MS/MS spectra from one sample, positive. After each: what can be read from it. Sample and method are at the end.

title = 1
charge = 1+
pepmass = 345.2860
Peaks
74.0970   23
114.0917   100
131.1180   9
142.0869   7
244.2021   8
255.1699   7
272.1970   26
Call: Small ions: 142.0869 C7H12NO2+, 131.1180 C6H15N2O+, 114.0917 C6H12NO+, 74.0970 C4H12N+. Ranked ion formulas (unconfirmed): C17H37N4O3+ (score 0.22, explains 58%). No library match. RT = 132 s

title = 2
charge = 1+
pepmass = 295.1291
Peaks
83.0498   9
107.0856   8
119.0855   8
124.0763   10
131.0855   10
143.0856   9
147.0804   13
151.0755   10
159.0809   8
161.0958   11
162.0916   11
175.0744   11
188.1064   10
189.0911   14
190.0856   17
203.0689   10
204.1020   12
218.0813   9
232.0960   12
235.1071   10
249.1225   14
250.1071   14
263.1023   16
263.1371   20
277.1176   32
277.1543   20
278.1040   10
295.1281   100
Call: Neutral losses: NH3 to 278.1040. Small ions: 162.0916 C10H12NO+, 143.0856 C11H11+, 124.0763 C7H10NO+, 107.0856 C8H11+, 83.0498 C5H7O+. No formula scored well. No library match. RT = 135 s

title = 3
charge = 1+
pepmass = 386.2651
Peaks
57.0706   6 = C4H9+
59.9893   5
69.0707   7 = C5H9+
74.0971   100 = C4H12N+
96.0810   18 = C6H10N+
99.0444   13 = C5H7O2+
110.0601   7 = C6H8NO+
111.0447   39 = C6H7O2+
114.0915   70 = C6H12NO+
126.0914   9 = C7H12NO+
131.0703   15 = C6H11O3+
131.1181   12 = C6H15N2O+
143.0702   10 = C7H11O3+
160.0968   19 = C7H14NO3+
206.1174   9 = C12H16NO2+
219.7927   16
224.1263   7
227.1745   27
244.2021   14 = C12H26N3O2+
256.1548   41 = C13H22NO4+
259.0978   6
273.1804   41
303.3220   6
322.0901   7
333.0986   6
368.2562   8 = C19H34N3O4+
369.2367   26
386.2651   66 = C19H36N3O5+ (precursor)
Call: Likely formula C19H35N3O5 ([M+H]+, ion C19H36N3O5+). RT = 135 s

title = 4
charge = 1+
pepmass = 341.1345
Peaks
69.0706   10 = C5H9+
74.0971   23 = C4H12N+
111.0442   9 = C6H7O2+
114.0917   100 = C6H12NO+
135.0809   8 = C9H11O+
147.0806   12 = C10H11O+
161.0600   9 = C10H9O2+
165.0554   8 = C9H9O3+
173.0964   9 = C12H13O+
175.0750   13 = C11H11O2+
177.0914   9 = C11H13O2+
182.0811   9 = C9H12NO3+
189.0918   14 = C12H13O2+
191.0702   10 = C11H11O3+
203.0699   9
217.0862   14 = C13H13O3+
221.2809   12
228.1594   43
231.1017   8 = C14H15O3+
249.1180   9
259.0960   11
263.1032   9 = C13H15N2O4+
277.1153   16
281.1136   10 = C13H17N2O5+
295.1285   12
305.1087   10
323.1227   21
341.1327   18 = C15H21N2O7+ (precursor)
Call: Best ion formula, uncertain: C15H21N2O7+. RT = 135 s

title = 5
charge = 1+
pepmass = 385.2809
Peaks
69.0704   6 = C5H9+
74.0971   36 = C4H12N+
79.0548   6 = C6H7+
96.0813   27 = C6H10N+
113.1079   5 = C6H13N2+
114.0917   100 = C6H12NO+
131.1182   6 = C6H15N2O+
142.1228   29 = C8H16NO+
159.0813   5 = C11H11O+
159.1496   12 = C8H19N2O+
161.0604   5 = C10H9O2+
189.0908   7
209.1655   23 = C12H21N2O+
217.9180   18
227.1760   35 = C12H23N2O2+
228.1625   5
244.2021   7 = C12H26N3O2+
255.1707   19 = C13H23N2O3+
255.2067   13 = C14H27N2O2+
272.1970   16 = C13H26N3O3+
272.2336   18 = C14H30N3O2+
303.0905   6
322.2500   8 = C18H32N3O2+
340.2597   6 = C18H34N3O3+
357.2884   7 = C18H37N4O3+
367.3108   5
368.2498   8
385.2796   32 = C19H37N4O4+ (precursor)
Call: Likely formula C19H36N4O4 ([M+H]+, ion C19H37N4O4+). Class: Carboxylic acids and derivatives. RT = 138 s

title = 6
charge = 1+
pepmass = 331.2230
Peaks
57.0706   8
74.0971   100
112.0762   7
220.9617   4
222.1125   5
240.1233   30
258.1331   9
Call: Small ions: 112.0762 C6H10NO+, 74.0971 C4H12N+, 57.0706 C4H9+. Ranked ion formulas (unconfirmed): C16H31N2O5+ (score 0.36, explains 44%). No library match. RT = 138 s

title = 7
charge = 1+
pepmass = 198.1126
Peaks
84.0450   6 = C4H6NO+
95.0498   5 = C6H7O+
109.0658   4 = C7H9O+
110.0603   6 = C6H8NO+
112.0398   4 = C5H6NO2+
112.0763   12 = C6H10NO+
120.0817   3 = C8H10N+
124.0758   42 = C7H10NO+
125.0966   5 = C8H13O+
128.0709   5 = C6H10NO2+
130.8722   3
138.0553   6 = C7H8NO2+
138.0917   13 = C8H12NO+
139.0764   5 = C8H11O2+
142.1596   13
152.0708   9 = C8H10NO2+
152.1065   8
156.0658   10 = C7H10NO3+
156.1030   4 = C8H14NO2+
166.0500   7
166.0864   37 = C9H12NO2+
180.0666   7
180.1023   12 = C10H14NO2+
198.1122   100 = C10H16NO3+ (precursor)
Call: Composition C10H16NO3+; not identified further. A better scan would help confirm this. RT = 140 s

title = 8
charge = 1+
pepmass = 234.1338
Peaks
72.0450   9 = C3H6NO+
85.0655   6 = C5H9O+
88.0399   10 = C3H6NO2+
103.0757   6 = C5H11O2+
104.0711   100 = C4H10NO2+
124.0759   8 = C7H10NO+
130.0502   7 = C5H8NO3+
184.0971   7 = C9H14NO3+
202.1078   6 = C9H16NO4+
216.1236   9 = C10H18NO4+
Call: Tentatively Methyl pantothenate, COC(=O)CCNC(=O)C(O)C(C)(C)CO (C10H19NO5, [M+H]+). RT = 141 s.
Structure candidates for C10H19NO5 [M+H]+, most likely first: Methyl pantothenate, COC(=O)CCNC(=O)C(O)C(C)(C)CO, p=0.64 | something else, p=0.36

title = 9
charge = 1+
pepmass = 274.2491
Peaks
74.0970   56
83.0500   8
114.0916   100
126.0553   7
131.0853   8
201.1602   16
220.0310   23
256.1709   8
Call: Ranked ion formulas (unconfirmed): C14H32N3O2+ (score 0.54, explains 64%). If right, neutral C14H31N3O2, [M+H]+. Assuming C14H32N3O2+: main product ions: 201.1602 C10H21N2O2+, 131.0853 C10H11+, 126.0553 C6H8NO2+, 114.0916 C6H12NO+, 83.0500 C5H7O+, 74.0970 C4H12N+. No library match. RT = 143 s

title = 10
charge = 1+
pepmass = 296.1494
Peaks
74.0242   16 = C2H4NO2+
74.0971   26 = C4H12N+
93.0702   7 = C7H9+
96.0811   7 = C6H10N+
105.0703   9 = C8H9+
107.0860   7 = C8H11+
132.0807   9 = C9H10N+
149.0960   25 = C10H13O+
160.0754   6 = C10H10NO+
162.1030   9
164.0700   6
165.0914   25 = C10H13O2+
178.0860   9 = C10H12NO2+
190.1226   8 = C12H16NO+
191.1053   13
192.1014   17
204.1020   7 = C12H14NO2+
208.1333   17 = C12H18NO2+
218.0809   7
227.1756   11
232.0979   7 = C13H14NO3+
238.1084   14 = C12H16NO4+
250.1080   10 = C13H16NO4+
250.1437   31
254.1381   6
278.1028   16
278.1403   10 = C15H20NO4+
296.1518   100 = C15H22NO5+ (precursor)
Call: Likely formula C15H21NO5 ([M+H]+, ion C15H22NO5+). RT = 143 s

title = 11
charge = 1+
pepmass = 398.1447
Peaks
57.0707   8 = C4H9+
72.9708   5
74.0970   100 = C4H12N+
74.9257   5
110.1392   5
123.0441   5 = C7H7O2+
129.9543   5
154.8066   6
176.1072   5 = C11H14NO+
185.0955   6
202.0869   7 = C12H12NO2+
217.9400   25
218.0811   6 = C12H12NO3+
302.1058   6
303.3261   11
320.1165   7
334.1297   7 = C17H20NO6+
Call: Best ion formula, uncertain: C18H24NO9+. A better scan would help confirm this. RT = 145 s

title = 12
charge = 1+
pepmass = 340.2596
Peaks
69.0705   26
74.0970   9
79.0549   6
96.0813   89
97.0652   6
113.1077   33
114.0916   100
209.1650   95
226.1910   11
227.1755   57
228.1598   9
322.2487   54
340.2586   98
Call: Small ions: 114.0916 C6H12NO+, 113.1077 C6H13N2+, 97.0652 C6H9O+, 96.0813 C6H10N+, 79.0549 C6H7+, 74.0970 C4H12N+, 69.0705 C5H9+. No formula scored well. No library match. RT = 146 s

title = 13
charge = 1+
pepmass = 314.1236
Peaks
57.0706   10 = C4H9+
69.0706   7 = C5H9+
74.0971   100 = C4H12N+
96.0811   8 = C6H10N+
97.0654   7 = C6H9O+
110.0604   11 = C6H8NO+
114.0915   30 = C6H12NO+
121.1010   7 = C9H13+
126.0554   7 = C6H8NO2+
140.0695   7
164.0704   8 = C9H10NO2+
179.1068   7 = C11H15O2+
190.0868   7 = C11H12NO2+
205.0869   7 = C12H13O3+
208.0967   10 = C11H14NO3+
218.0817   8 = C12H12NO3+
218.1132   9
218.1356   24
224.1277   41
236.0916   8
241.1547   44
250.1072   8
268.1171   9
278.1025   12 = C14H16NO5+
282.0932   7
296.1127   21
296.1858   10
303.3250   7
Call: Likely formula C14H19NO7 ([M+H]+, ion C14H20NO7+). RT = 148 s

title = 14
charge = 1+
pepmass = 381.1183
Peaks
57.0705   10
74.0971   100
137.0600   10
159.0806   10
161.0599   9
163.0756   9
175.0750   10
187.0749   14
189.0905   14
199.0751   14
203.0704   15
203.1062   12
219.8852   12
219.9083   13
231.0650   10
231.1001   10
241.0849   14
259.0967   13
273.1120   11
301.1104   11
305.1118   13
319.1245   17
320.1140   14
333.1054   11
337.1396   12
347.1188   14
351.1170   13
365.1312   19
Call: Composition C18H21O9+; not identified further. A better scan would help confirm this. Much of the strong signal is not assigned to this ion. RT = 149 s

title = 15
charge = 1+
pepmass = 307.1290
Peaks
124.0762   11 = C7H10NO+
135.0808   11 = C9H11O+
143.0859   14 = C11H11+
145.0646   11 = C10H9O+
145.1013   19 = C11H13+
159.0805   16 = C11H11O+
161.0597   13 = C10H9O2+
161.0960   11 = C11H13O+
171.0808   11 = C12H11O+
173.0968   20 = C12H13O+
175.0760   11 = C11H11O2+
187.0760   17 = C12H11O2+
187.1112   14
189.0908   11 = C12H13O2+
201.0555   12 = C12H9O3+
201.0916   21 = C13H13O2+
215.1076   11 = C14H15O2+
219.2115   23
233.0802   16
243.0650   11
243.1064   13
247.1086   16 = C13H15N2O3+
261.1182   25
275.1053   13
275.1389   39
289.1168   34
289.1538   14
307.1282   100 = C15H19N2O5+ (precursor)
Call: Best ion formula, uncertain: C15H19N2O5+. A better scan would help confirm this. RT = 149 s.
Structure candidates for C15H18N2O5 [M+H]+, most likely first: COc1ccc(CCN2C(=O)NC(CCC(=O)O)C2=O)cc1, p=0.11 | something else, p=0.89

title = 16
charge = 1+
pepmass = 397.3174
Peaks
69.0705   7 = C5H9+
74.0971   45 = C4H12N+
83.0496   10 = C5H7O+
84.0452   8 = C4H6NO+
96.0811   13 = C6H10N+
114.0917   42 = C6H12NO+
137.0597   8 = C8H9O2+
147.0805   8 = C10H11O+
154.1228   65 = C9H16NO+
159.0800   11 = C9H9N3+•
171.1498   27 = C9H19N2O+
173.0603   8 = C11H9O2+
201.0902   11
209.1657   10 = C12H21N2O+
213.0904   11
217.0866   13 = C13H13O3+
227.1754   18 = C12H23N2O2+
229.0857   10
267.2058   27
273.0768   10
284.2322   34
315.0869   9
333.0989   10
347.1253   10
379.1494   14
379.3063   10
380.2892   11
397.3170   100 = C21H41N4O3+ (precursor)
Call: Likely formula C21H40N4O3 ([M+H]+, ion C21H41N4O3+). RT = 153 s

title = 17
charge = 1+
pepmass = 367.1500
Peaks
74.0971   22 = C4H12N+
86.0970   21 = C5H12N+
99.0923   12 = C5H11N2+
145.1009   9 = C11H13+
157.1010   11 = C12H13+
159.0804   10 = C11H11O+
173.0965   10 = C12H13O+
177.0915   12 = C11H13O2+
187.0761   15 = C12H11O2+
189.0913   10 = C12H13O2+
215.0715   11 = C13H11O3+
215.1065   13 = C14H15O2+
217.0865   13 = C13H13O3+
229.0857   10
233.1291   100 = C13H17N2O2+
257.1173   10 = C16H17O3+
275.0955   12
289.1157   10
303.0878   10 = C16H15O6+
303.1274   14
307.1272   11
321.1447   11 = C16H21N2O5+
331.1264   13
335.1242   19 = C16H19N2O6+
335.1640   10
349.0956   10
349.1413   28 = C17H21N2O6+
367.1464   24
Call: Best ion formula, uncertain: C17H23N2O7+. A better scan would help confirm this. RT = 153 s

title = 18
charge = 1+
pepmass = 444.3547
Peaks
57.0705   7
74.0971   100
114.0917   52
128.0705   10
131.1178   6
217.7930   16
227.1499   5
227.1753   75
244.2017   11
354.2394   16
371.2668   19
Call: Small ions: 114.0917 C6H12NO+, 74.0971 C4H12N+, 57.0705 C4H9+. No formula scored well. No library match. RT = 154 s

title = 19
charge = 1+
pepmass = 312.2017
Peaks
59.0500   12 = C3H7O+
74.0970   50
89.0603   22 = C4H9O2+
117.0550   100 = C5H9O3+
124.0762   8
133.0861   12 = C6H13O3+
162.0911   7 = C10H12NO+
164.0707   8 = C9H10NO2+
177.0923   9
178.0871   8
192.1041   9
206.0822   11
220.0972   22
222.1125   8
234.0764   10
234.1126   9
238.1075   9
248.0940   16
248.1281   10
262.0721   10
262.1038   8
266.1030   17
267.1436   11
276.0877   14
276.1241   10
280.0812   12
280.1164   8
294.0983   27
Call: Best ion formula, uncertain: C13H30NO7+. The call may need more than this one scan. RT = 155 s

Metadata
Source given for the study: environmental samples
Mass spectrometer: Q Exactive HF
Preparation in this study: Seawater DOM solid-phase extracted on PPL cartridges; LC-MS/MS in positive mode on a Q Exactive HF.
Setting: ocean cast 43
Extract: PPL solid-phase extraction
Material: seawater dissolved organic matter
Method: LC-MS/MS positive mode, Q Exactive HF
Dataset: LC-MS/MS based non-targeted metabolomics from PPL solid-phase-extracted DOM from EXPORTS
Keywords: DOM, LC-MS/MS
Accession: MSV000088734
